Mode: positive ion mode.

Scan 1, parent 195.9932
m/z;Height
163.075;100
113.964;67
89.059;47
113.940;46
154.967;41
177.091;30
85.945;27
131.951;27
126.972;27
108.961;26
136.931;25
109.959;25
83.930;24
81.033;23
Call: Reads as metal adduct ion. Confidence 0.69. tR 1.8 min.

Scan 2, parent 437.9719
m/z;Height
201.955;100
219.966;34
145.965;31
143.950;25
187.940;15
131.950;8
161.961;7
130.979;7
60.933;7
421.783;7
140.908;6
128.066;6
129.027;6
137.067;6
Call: Reads as inorganic or metal-containing ion. Confidence 0.80. tR 1.8 min.

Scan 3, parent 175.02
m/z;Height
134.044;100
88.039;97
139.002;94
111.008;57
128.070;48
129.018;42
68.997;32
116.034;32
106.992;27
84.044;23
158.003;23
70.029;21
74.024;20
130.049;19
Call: No confident formula. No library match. tR 1.8 min.

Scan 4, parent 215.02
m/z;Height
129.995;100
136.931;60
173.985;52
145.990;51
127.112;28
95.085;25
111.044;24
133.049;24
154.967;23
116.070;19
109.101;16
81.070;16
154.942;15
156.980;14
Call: No confident formula. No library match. tR 1.8 min.

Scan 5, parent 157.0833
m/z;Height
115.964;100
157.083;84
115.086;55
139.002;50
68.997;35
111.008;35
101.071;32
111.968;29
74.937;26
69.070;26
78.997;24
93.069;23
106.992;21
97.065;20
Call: Low-mass fragments fit 115.086 C5H11N2O+, 101.071 C4H9N2O+. No confident formula. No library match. tR 1.8 min.

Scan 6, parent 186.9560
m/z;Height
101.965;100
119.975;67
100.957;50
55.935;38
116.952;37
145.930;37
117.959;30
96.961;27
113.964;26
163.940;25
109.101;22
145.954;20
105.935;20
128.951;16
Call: Reads as inorganic or metal-containing ion. Confidence 0.80. tR 1.8 min.

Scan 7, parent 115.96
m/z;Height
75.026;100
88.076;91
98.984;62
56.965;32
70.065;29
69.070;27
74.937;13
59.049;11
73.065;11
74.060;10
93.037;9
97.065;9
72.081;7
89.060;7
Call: No confident formula. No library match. tR 1.8 min.

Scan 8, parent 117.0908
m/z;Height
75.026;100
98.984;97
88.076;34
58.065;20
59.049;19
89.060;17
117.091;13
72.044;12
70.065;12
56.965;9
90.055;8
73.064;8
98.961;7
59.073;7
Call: Low-mass fragments fit 89.060 C4H9O2+, 88.076 C4H10NO+, 72.044 C3H6NO+, 70.065 C4H8N+, 59.049 C3H7O+, 58.065 C3H8N+. No confident formula. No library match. tR 1.8 min.

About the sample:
Listed for the study as a whole: Bacteria, Fungi
MS platform: Q Exactive Plus
Sample: material: surface swab extract (ethanol) of wetted wood coupon; method: reverse phase LC-MS/MS, Q Exactive Plus; extract: ethanol swab extract
Study: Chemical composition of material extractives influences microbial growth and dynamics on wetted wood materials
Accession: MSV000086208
